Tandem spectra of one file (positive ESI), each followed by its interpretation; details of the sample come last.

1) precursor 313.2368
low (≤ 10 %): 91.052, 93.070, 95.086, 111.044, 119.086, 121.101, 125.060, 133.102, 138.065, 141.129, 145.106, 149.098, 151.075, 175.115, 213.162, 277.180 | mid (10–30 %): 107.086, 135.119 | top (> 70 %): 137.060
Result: Best ion formula, uncertain: C18H33O4+. Retention time: 5.3 min.
Peak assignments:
  149.098 C10H13O+
  141.129 C9H17O+
  137.060 C8H9O2+
  133.102 C10H13+
  125.060 C7H9O2+
  121.101 C9H13+
  119.086 C9H11+
  111.044 C6H7O2+
  107.086 C8H11+
  95.086 C7H11+
  93.070 C7H9+

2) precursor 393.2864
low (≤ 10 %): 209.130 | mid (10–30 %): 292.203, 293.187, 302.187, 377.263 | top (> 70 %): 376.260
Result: Tentatively CC(C)(C)C(=O)Nc1cc(NC(=O)C(C)(C)C)cc(NC(=O)C(C)(C)C)c1 (C21H33N3O3, [M+NH4]+). Class: Benzene and substituted derivatives. Retention time: 5.6 min.
Peak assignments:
  376.260 C21H34N3O3+ (loss of NH3)
  293.187 C16H25N2O3+
  292.203 C16H26N3O2+
  209.130 C11H17N2O2+
Chance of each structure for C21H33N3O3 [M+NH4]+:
  CC(C)(C)C(=O)Nc1cc(NC(=O)C(C)(C)C)cc(NC(=O)C(C)(C)C)c1 (67%)
  N-[3,5-bis(2-methylbutanoylamino)phenyl]-2-methylbutanamide, CCC(C)C(=O)Nc1cc(NC(=O)C(C)CC)cc(NC(=O)C(C)CC)c1 (5%)
  none of these (28%)

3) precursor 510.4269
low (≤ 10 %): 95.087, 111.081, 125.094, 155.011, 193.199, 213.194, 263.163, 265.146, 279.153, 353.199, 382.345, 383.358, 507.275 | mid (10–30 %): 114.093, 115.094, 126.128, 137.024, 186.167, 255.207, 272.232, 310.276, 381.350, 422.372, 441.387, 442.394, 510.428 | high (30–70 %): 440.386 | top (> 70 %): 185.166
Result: Low-mass fragments fit 126.128 C8H16N+, 114.093 C6H12NO+, 111.081 C7H11O+. Ranked ion formulas (unconfirmed): C29H56N3O4+ (score 0.34, explains 71%). Retention time: 5.7 min.

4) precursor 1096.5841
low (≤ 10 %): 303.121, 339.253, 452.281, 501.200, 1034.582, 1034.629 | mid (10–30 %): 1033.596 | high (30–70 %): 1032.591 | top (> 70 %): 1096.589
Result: Likely formula C56H83N9O10S ([M+Na]+, ion C56H83N9NaO10S+). Another ion of the same compound would help confirm this. Retention time: 6.0 min.
Peak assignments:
  1096.589 C56H83N9NaO10S+ (precursor)
  1034.629 C56H83N8NaO9+•

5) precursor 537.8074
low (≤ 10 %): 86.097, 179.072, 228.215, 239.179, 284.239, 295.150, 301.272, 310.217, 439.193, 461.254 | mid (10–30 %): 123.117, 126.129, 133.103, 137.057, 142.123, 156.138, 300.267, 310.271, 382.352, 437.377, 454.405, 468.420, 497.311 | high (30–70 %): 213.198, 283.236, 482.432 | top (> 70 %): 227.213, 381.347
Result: Low-mass fragments fit 126.129 C8H16N+, 123.117 C9H15+, 86.097 C5H12N+. Retention time: 6.0 min.

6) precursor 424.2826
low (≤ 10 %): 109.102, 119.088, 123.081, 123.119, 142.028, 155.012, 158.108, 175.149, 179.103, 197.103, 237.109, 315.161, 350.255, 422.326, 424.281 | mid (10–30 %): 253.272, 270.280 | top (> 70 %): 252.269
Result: Probably LPE O-15:1, C20H42NO6P, as [M+H]+. Retention time: 6.2 min.
Peak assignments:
  424.281 C20H43NO6P+ (precursor)
  270.280 C17H36NO+
  252.269 C17H34N+
  175.149 C13H19+
  142.028 C2H9NO4P+
  123.081 C8H11O+
  109.102 C8H13+

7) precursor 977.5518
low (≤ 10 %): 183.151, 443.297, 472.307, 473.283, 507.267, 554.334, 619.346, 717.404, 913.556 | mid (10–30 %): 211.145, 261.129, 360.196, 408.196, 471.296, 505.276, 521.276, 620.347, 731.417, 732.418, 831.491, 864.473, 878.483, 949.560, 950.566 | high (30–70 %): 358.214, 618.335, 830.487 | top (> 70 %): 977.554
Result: [M+H]+ of C51H76N8O9S; a weak lead is Cyclolinopeptide E, CCC(C)C1NC(=O)C(Cc2ccccc2)NC(=O)C(C(C)CC)NC(=O)C2CCCN2C(=O)C(Cc2ccccc2)NC(=O)C(C(C)C)NC(=O)C(C(C)CC)NC(=O)C(CC[S+](C)[O-])NC1=O or something close to it. Retention time: 6.2 min.
Peak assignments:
  977.554 C51H77N8O9S+ (precursor)
  949.560 C50H77N8O8S+ (loss of CO)
  211.145 C11H19N2O2+
  183.151 C10H19N2O+
Chance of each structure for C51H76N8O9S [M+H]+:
  CCC(C)C1N=C(O)C(Cc2ccccc2)N=C(O)C(CC(C)C)N=C(O)C2CCCN2C(=O)C(Cc2ccccc2)N=C(O)C(C(C)C)N=C(O)C(CC(C)C)N=C(O)C(CC[S+](C)[O-])N=C1O (30%)
  Cyclolinopeptide E, CCC(C)C1NC(=O)C(Cc2ccccc2)NC(=O)C(C(C)CC)NC(=O)C2CCCN2C(=O)C(Cc2ccccc2)NC(=O)C(C(C)C)NC(=O)C(C(C)CC)NC(=O)C(CC[S+](C)[O-])NC1=O (10%)
  none of these (60%)

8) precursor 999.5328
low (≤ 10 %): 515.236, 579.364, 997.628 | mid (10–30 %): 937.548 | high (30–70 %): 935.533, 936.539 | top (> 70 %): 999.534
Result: Likely formula C51H76N8O9S ([M+Na]+, ion C51H76N8NaO9S+). Class: Carboxylic acids and derivatives. Retention time: 6.3 min.
Peak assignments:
  999.534 C51H76N8NaO9S+ (precursor)
  937.548 C51H74N6NaO9+ (loss of H2N2S)
Chance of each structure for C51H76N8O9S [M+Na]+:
  CCC(C)C1N=C(O)C(Cc2ccccc2)N=C(O)C(CC(C)C)N=C(O)C2CCCN2C(=O)C(Cc2ccccc2)N=C(O)C(C(C)C)N=C(O)C(CC(C)C)N=C(O)C(CC[S+](C)[O-])N=C1O (43%)
  Cyclolinopeptide E, CCC(C)C1NC(=O)C(Cc2ccccc2)NC(=O)C(C(C)CC)NC(=O)C2CCCN2C(=O)C(Cc2ccccc2)NC(=O)C(C(C)C)NC(=O)C(C(C)CC)NC(=O)C(CC[S+](C)[O-])NC1=O (10%)
  none of these (47%)

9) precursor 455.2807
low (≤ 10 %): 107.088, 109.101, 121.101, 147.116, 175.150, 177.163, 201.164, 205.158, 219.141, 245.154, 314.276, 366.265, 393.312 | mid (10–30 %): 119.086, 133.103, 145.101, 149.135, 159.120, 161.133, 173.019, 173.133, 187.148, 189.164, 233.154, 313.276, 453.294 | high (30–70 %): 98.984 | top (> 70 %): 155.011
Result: Best ion formula, uncertain: C28H39O5+. Some main peaks are unassigned, so the spectrum may be mixed. Retention time: 6.5 min.

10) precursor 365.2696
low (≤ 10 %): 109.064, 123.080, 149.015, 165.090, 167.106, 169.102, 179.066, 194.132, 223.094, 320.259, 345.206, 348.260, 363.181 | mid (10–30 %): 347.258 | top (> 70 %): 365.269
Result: The ion is C22H37O4+. A better scan would help confirm this. Retention time: 6.6 min.

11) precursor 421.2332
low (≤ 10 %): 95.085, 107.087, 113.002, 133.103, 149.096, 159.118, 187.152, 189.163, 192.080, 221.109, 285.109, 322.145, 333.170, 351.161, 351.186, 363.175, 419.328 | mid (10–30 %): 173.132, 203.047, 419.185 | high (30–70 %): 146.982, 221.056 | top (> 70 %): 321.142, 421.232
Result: The ion is C18H39NaO7P+. A better scan would help confirm this. Retention time: 6.7 min.

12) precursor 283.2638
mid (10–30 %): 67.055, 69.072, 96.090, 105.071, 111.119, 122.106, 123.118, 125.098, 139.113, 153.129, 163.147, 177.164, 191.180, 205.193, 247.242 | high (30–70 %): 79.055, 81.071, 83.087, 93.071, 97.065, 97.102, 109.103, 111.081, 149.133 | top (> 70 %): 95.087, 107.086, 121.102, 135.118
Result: Likely formula C18H34O2 ([M+H]+, ion C18H35O2+). Class: Fatty Acyls. Retention time: 7.0 min.
Peak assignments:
  153.129 C10H17O+
  149.133 C11H17+
  139.113 C9H15O+
  135.118 C10H15+
  123.118 C9H15+
  121.102 C9H13+
  111.081 C7H11O+
  109.103 C8H13+
  107.086 C8H11+
  105.071 C8H9+
  97.102 C7H13+
  97.065 C6H9O+
  95.087 C7H11+
  93.071 C7H9+
  81.071 C6H9+
  79.055 C6H7+
  67.055 C5H7+

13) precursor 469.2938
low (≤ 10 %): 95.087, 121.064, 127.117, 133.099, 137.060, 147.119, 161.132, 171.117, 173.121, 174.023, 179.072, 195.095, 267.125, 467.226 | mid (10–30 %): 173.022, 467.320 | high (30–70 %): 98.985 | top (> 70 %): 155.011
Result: A weak lead: LPG O-16:1, C22H45O8P, [M+H]+. Retention time: 7.0 min.
Peak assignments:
  173.022 C3H10O6P+
  171.117 C13H15+
  155.011 C3H8O5P+
  137.060 C8H9O2+
  98.985 H4O4P+

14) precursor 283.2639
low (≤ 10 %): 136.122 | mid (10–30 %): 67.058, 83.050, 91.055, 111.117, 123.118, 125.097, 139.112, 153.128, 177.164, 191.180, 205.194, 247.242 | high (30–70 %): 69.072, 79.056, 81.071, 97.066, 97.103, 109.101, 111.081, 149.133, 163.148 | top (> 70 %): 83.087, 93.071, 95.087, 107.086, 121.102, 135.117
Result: Likely formula C18H34O2 ([M+H]+, ion C18H35O2+). Retention time: 7.1 min.
Peak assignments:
  153.128 C10H17O+
  149.133 C11H17+
  139.112 C9H15O+
  135.117 C10H15+
  125.097 C8H13O+
  123.118 C9H15+
  121.102 C9H13+
  111.117 C8H15+
  111.081 C7H11O+
  109.101 C8H13+
  107.086 C8H11+
  97.103 C7H13+
  95.087 C7H11+
  93.071 C7H9+
  91.055 C7H7+
  83.087 C6H11+
  83.050 C5H7O+
  81.071 C6H9+

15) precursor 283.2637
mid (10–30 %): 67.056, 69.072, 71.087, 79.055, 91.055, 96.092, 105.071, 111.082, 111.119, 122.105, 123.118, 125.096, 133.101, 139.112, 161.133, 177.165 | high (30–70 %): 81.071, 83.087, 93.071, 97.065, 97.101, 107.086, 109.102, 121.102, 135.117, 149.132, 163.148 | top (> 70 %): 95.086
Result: Likely formula C18H34O2 ([M+H]+, ion C18H35O2+). Retention time: 7.2 min.
Peak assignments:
  149.132 C11H17+
  139.112 C9H15O+
  135.117 C10H15+
  133.101 C10H13+
  125.096 C8H13O+
  123.118 C9H15+
  121.102 C9H13+
  111.082 C7H11O+
  109.102 C8H13+
  107.086 C8H11+
  105.071 C8H9+
  97.101 C7H13+
  97.065 C6H9O+
  95.086 C7H11+
  93.071 C7H9+
  91.055 C7H7+
  83.087 C6H11+
  81.071 C6H9+
  79.055 C6H7+
  71.087 C5H11+

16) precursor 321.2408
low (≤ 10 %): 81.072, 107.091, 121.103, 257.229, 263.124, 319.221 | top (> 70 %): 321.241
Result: The ion is C18H34NaO3+. Another ion of the same compound would help confirm this. Retention time: 7.2 min.

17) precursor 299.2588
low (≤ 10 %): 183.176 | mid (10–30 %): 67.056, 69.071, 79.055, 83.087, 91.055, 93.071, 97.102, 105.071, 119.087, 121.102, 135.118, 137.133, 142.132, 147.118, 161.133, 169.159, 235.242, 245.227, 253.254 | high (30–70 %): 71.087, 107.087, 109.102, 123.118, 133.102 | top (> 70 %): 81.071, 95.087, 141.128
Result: Tentatively 10-Oxooctadecanoic acid, CCCCCCCCC(=O)CCCCCCCCC(=O)O (C18H34O3, [M+H]+). Class: Fatty Acyls. Retention time: 7.3 min.
Peak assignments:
  253.254 C17H33O+ (loss of CH2O2)
  245.227 C18H29+ (loss of 3 H2O)
  235.242 C17H31+ (loss of CH2O2 + H2O)
  169.159 C11H21O+
  161.133 C12H17+
  147.118 C11H15+
  141.128 C9H17O+
  137.133 C10H17+
  135.118 C10H15+
  133.102 C10H13+
  123.118 C9H15+
  121.102 C9H13+
  119.087 C9H11+
  109.102 C8H13+
  107.087 C8H11+
  105.071 C8H9+
  97.102 C7H13+
  95.087 C7H11+
  93.071 C7H9+
  91.055 C7H7+
  81.071 C6H9+
  79.055 C6H7+
  71.087 C5H11+
Chance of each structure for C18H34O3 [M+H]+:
  10-Oxooctadecanoic acid, CCCCCCCCC(=O)CCCCCCCCC(=O)O (65%)
  none of these (35%)

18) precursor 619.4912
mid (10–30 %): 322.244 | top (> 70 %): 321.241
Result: Best ion formula, uncertain: C36H68NaO6+. Retention time: 7.3 min.
Peak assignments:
  321.241 C18H34NaO3+

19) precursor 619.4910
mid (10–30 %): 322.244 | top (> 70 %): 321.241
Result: Best ion formula, uncertain: C36H68NaO6+. Retention time: 7.3 min.
Peak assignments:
  321.241 C18H34NaO3+

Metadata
Organism: Diceros bicornis
Instrument: maXis
Preparation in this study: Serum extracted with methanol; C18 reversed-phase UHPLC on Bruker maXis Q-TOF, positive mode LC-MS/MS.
Material: serum
Extract: methanol
Title: SD Zoo - Rhino serum - 2020
